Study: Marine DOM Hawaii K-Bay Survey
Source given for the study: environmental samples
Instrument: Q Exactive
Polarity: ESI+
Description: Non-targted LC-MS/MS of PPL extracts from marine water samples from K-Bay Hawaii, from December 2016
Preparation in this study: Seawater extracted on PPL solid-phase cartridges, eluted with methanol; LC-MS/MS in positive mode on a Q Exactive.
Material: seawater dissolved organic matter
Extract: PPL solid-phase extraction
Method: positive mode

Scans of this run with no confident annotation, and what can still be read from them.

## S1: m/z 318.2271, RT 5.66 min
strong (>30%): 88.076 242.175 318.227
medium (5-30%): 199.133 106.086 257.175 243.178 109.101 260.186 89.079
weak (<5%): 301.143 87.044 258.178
Low-mass fragments fit 109.101 C8H13+, 106.086 C4H12NO2+, 88.076 C4H10NO+. Candidate ion formulas, none certain: C16H32NO5+, score 0.41. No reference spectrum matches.

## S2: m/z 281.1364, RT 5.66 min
strong (>30%): 131.107 [C7H15O2+] 281.136 [C15H21O5+ precursor] 265.201
medium (5-30%): 263.128 [C15H19O4+ (H2O lost)] 217.123 [C14H17O2+ (CH2O2 + H2O lost)] 175.112 [C12H15O+] 235.132 [C14H19O3+ (CH2O2 lost)] 119.086 [C9H11+] 263.164 221.118 [C13H17O3+ (C2H4O2 lost)] 107.086 [C8H11+] 133.101 [C10H13+] 189.128 [C13H17O+ (C2H4O4 lost)] 151.075 [C9H11O2+] 179.107 [C11H15O2+] 161.096 [C11H13O+] 109.065 [C7H9O+] 123.081 [C8H11O+] 157.101 [C12H13+] 203.107 [C13H15O2+ (C2H6O3 lost)] 163.112 [C11H15O+] 236.131 105.070 [C8H9+] 95.086 [C7H11+] 205.086 [C12H13O3+ (C3H8O2 lost)] 173.133 [C13H17+] 121.101 [C9H13+] 131.086 [C10H11+]
Best ion formula, uncertain: C15H21O5+.

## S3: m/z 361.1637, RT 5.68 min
strong (>30%): 361.164 [C20H25O6+ precursor]
medium (5-30%): 343.155 [C20H23O5+ (H2O lost)] 315.159 [C19H23O4+ (CH2O2 lost)] 297.148 [C19H21O3+ (CH2O2 + H2O lost)] 81.070 [C6H9+] 344.153 269.153 [C18H21O2+ (C2H4O4 lost)] 109.065 [C7H9O+] 132.048 95.086 [C7H11+] 109.101 [C8H13+] 121.101 [C9H13+] 241.122 [C16H17O2+] 145.101 [C11H13+] 209.132 [C16H17+] 255.138 [C17H19O2+] 187.112 [C13H15O+] 321.131 83.049 [C5H7O+] 345.136 95.049 [C6H7O+] 107.086 [C8H11+] 133.101 [C10H13+] 149.096 [C10H13O+] 147.080 [C10H11O+]
weak (<5%): 91.055 [C7H7+] 211.112 [C15H15O+] 131.085 [C10H11+]
Likely formula C20H24O6 ([M+H]+, ion C20H25O6+).

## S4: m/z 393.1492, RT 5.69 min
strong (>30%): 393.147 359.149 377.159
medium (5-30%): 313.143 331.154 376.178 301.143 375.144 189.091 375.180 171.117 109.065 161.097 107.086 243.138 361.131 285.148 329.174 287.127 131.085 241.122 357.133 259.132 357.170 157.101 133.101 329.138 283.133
Likely metal adduct ion.

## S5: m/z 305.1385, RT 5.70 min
strong (>30%): 305.137 [C17H21O5+ precursor]
medium (5-30%): 288.163 261.123 138.091 259.133 [C16H19O3+ (CH2O2 lost)] 124.076 288.126 145.101 [C11H13+] 287.164 173.133 [C13H17+] 287.129 [C17H19O4+ (H2O lost)] 217.123 [C14H17O2+ (C3H4O3 lost)] 81.070 [C6H9+] 241.123 [C16H17O2+ (CH2O2 + H2O lost)] 171.117 [C13H15+] 107.086 [C8H11+] 173.097 [C12H13O+] 109.065 [C7H9O+] 95.086 [C7H11+] 246.113 201.127 [C14H17O+] 245.154 161.097 [C11H13O+] 135.081 [C9H11O+] 159.117 [C12H15+] 241.160 185.132 [C14H17+] 269.154
Composition C17H21O5+; not identified further.

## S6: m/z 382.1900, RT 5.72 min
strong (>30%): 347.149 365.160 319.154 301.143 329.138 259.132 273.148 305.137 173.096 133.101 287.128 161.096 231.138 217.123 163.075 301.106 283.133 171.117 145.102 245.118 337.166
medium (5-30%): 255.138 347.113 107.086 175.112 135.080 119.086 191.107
Reads as calcium adduct ion (CaC18H32NO5+).

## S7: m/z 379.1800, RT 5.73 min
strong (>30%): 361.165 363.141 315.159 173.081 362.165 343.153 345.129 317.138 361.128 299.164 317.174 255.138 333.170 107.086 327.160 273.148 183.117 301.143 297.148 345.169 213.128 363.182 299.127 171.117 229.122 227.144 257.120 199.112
Reads as calcium adduct ion (CaC16H34NO4Cl+).

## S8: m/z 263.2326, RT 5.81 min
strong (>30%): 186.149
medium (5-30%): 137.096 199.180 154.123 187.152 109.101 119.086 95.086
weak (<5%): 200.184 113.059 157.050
No formula scored well. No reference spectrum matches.
